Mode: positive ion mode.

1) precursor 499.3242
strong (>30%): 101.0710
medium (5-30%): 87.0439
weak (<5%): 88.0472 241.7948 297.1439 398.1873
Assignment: By mass alone: 101.0710 C4H9N2O+, 87.0439 C4H7O2+. No confident formula. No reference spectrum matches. RT 839 s.

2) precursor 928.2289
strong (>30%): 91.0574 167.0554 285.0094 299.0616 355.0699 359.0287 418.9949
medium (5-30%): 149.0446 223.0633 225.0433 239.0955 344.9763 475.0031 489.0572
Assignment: Reads as siloxane background ion. RT 835 s.

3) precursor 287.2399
strong (>30%): 287.2395 [C17H35OS+ precursor]
medium (5-30%): 77.0058 [C2H5OS+] 83.0856 [C6H11+] 97.1012 [C7H13+] 175.0157
weak (<5%): 81.0699 [C6H9+] 85.1014 [C6H13+] 87.0262 [C4H7S+] 91.0208 [C3H7OS+] 101.0420 [C5H9S+] 109.1011 [C8H13+] 111.1169 [C8H15+] 119.0523 [C5H11OS+] 226.1640
Assignment: C17H35OS+; most likely C17H34OS as [M+H]+. No structure assigned. This scan alone may not settle the call. RT 840 s.
